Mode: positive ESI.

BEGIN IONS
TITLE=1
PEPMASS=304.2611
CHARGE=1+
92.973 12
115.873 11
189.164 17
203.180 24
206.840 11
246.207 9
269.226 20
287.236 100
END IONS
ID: Ion formula probably C20H34NO+. Eluted at 22.1 min.
Peak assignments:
- 189.164: C14H21+ loss of C6H13NO
- 269.226: C20H29+ loss of H2O + NH3
- 287.236: C20H31O+ loss of NH3

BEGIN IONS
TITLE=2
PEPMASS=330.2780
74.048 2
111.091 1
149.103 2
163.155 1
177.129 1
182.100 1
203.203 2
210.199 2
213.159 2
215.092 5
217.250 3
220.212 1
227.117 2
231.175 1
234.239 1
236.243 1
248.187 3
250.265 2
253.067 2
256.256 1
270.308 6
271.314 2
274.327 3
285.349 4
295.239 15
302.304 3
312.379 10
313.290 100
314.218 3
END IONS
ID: Composition C22H36NO+; not identified further. A better scan would help confirm this. Some main peaks are unassigned, so the spectrum may be mixed. Eluted at 22.5 min.

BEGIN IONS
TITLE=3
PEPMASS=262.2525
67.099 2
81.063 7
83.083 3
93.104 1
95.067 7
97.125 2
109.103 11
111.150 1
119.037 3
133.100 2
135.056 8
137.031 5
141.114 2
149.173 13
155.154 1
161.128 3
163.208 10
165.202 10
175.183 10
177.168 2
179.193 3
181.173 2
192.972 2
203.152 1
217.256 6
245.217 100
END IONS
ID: Composition C18H32N+; not identified further. A better scan would help confirm this. Some main peaks are unassigned, so the spectrum may be mixed. Eluted at 22.5 min.

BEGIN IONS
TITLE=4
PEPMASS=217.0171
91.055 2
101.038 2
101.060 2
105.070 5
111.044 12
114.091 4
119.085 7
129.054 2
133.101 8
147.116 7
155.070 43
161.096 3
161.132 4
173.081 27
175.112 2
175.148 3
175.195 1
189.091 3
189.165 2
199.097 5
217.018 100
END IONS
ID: Low-mass fragments fit 111.044 C6H7O2+. Eluted at 22.6 min.

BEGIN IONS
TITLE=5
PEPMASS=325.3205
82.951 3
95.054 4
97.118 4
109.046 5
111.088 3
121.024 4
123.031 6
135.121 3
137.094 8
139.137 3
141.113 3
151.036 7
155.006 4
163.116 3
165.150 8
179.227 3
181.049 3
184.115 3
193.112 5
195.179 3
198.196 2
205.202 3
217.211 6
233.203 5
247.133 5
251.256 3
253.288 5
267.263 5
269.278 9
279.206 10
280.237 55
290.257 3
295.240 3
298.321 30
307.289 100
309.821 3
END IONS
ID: Ion formula probably C20H41N2O+. A better scan would help confirm this. Eluted at 23.0 min.

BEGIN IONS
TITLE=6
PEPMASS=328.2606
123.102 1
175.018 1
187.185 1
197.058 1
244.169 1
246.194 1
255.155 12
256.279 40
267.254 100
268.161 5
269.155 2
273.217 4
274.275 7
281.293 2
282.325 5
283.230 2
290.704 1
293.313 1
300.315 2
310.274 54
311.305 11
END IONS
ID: Composition C20H35NNaO+; not identified further. Another ion of the same compound would help confirm this. Some main peaks are unassigned, so the spectrum may be mixed. Eluted at 23.1 min.

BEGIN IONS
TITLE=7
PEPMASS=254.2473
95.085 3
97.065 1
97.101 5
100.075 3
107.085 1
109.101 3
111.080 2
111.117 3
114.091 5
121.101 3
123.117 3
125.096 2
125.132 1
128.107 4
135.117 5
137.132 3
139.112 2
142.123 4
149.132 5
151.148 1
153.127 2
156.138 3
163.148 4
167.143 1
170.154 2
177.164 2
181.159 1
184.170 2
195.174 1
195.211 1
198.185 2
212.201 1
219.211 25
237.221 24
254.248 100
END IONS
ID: A weak lead: FA 16:1 amide, C16H31NO, [M+H]+. Eluted at 23.2 min.
Peak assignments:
- 95.085: C7H11+ loss of C9H21NO
- 97.065: C6H9O+ loss of C10H23N
- 97.101: C7H13+ loss of C9H19NO
- 100.075: C5H10NO+ loss of C11H22
- 107.085: C8H11+ loss of C8H21NO
- 109.101: C8H13+ loss of C8H19NO
- 111.080: C7H11O+ loss of C9H21N
- 111.117: C8H15+ loss of C8H17NO
- 114.091: C6H12NO+ loss of C10H20
- 121.101: C9H13+ loss of C7H19NO
- 123.117: C9H15+ loss of C7H17NO
- 125.096: C8H13O+ loss of C8H19N
- 125.132: C9H17+ loss of C7H15NO
- 128.107: C7H14NO+ loss of C9H18
- 135.117: C10H15+ loss of C6H17NO
- 137.132: C10H17+ loss of C6H15NO
- 139.112: C9H15O+ loss of C7H17N
- 142.123: C8H16NO+ loss of C8H16
- 153.127: C10H17O+ loss of C6H15N
- 156.138: C9H18NO+ loss of C7H14
- 167.143: C11H19O+ loss of C5H13N
- 170.154: C10H20NO+ loss of C6H12
- 177.164: C13H21+ loss of C3H11NO
- 181.159: C12H21O+ loss of C4H11N
- 184.170: C11H22NO+ loss of C5H10
- 198.185: C12H24NO+ loss of C4H8
- 219.211: C16H27+ loss of H2O + NH3
- 237.221: C16H29O+ loss of NH3
- 254.248: C16H32NO+ precursor

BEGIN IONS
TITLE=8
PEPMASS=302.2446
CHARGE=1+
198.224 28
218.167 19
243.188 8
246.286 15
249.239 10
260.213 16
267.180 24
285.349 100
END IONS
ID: Composition C18H33NNaO+; not identified further. Another ion of the same compound would help confirm this. Some main peaks are unassigned, so the spectrum may be mixed. Eluted at 23.4 min.

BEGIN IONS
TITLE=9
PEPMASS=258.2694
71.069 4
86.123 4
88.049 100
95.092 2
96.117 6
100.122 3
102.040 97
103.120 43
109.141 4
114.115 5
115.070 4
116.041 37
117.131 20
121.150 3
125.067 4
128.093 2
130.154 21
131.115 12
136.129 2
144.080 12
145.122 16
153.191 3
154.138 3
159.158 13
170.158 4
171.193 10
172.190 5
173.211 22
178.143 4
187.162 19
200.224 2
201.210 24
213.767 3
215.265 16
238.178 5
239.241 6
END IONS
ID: Precursor loses HNCO to 215.265. Eluted at 23.4 min.

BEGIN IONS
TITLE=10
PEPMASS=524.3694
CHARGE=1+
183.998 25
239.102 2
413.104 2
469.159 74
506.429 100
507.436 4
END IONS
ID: Ion formula probably C26H55NO7P+. A better scan would help confirm this. Some main peaks are unassigned, so the spectrum may be mixed. Eluted at 23.4 min.

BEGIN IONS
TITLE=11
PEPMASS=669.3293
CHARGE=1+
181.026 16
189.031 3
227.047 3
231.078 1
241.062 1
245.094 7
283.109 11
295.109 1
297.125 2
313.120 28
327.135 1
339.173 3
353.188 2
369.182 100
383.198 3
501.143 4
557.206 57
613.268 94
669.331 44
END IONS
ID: Precursor loses C4H8 to 613.268. Ranked ion formulas (unconfirmed): C41H46N2NaO5+ (score 0.26, explains 100%). Eluted at 23.5 min.

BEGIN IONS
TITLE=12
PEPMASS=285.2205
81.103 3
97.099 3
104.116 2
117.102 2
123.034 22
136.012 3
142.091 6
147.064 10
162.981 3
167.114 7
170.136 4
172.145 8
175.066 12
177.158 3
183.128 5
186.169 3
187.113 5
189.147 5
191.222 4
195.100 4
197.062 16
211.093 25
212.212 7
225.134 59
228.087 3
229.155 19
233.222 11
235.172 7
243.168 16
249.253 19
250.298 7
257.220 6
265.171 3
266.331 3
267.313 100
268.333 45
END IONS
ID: Composition C20H29O+; not identified further. A better scan would help confirm this. Some main peaks are unassigned, so the spectrum may be mixed. Eluted at 23.9 min.

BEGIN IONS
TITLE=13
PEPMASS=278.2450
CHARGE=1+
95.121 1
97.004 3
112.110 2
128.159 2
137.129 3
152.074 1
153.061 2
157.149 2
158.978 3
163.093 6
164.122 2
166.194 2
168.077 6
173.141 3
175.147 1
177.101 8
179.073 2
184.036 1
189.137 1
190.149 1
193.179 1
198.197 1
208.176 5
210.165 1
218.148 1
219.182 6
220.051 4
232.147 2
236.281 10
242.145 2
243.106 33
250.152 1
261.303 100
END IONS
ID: Ion formula probably C16H33NNaO+. Another ion of the same compound would help confirm this. Some main peaks are unassigned, so the spectrum may be mixed. Eluted at 24.0 min.

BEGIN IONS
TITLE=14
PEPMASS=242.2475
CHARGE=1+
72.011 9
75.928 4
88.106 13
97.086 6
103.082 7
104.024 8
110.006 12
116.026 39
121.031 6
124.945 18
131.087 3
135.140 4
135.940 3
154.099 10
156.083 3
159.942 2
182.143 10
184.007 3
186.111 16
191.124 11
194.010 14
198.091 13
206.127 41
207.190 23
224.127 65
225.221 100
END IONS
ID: Ion formula probably C15H32NO+. Some main peaks are unassigned, so the spectrum may be mixed. Eluted at 24.1 min.

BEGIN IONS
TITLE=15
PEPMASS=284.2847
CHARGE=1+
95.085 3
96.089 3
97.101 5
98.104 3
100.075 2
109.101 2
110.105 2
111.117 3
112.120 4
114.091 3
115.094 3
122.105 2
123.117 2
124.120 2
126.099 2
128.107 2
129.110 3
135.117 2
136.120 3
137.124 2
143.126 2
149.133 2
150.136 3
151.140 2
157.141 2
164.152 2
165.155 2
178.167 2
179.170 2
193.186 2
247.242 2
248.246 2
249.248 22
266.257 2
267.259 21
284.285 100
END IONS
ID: Precursor loses NH3 to 267.259, H2O + NH3 to 249.248. Eluted at 24.3 min.

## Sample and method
Organism: Homo sapiens
Acquired on: LTQ Orbitrap Velos
Preparation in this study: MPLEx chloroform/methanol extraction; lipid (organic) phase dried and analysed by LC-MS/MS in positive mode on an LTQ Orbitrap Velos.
Material: Calu-3 2B4 cells
Treatment: icMERS-CoV infection
Method: lipidomics, positive mode
Time: 3 hours
Data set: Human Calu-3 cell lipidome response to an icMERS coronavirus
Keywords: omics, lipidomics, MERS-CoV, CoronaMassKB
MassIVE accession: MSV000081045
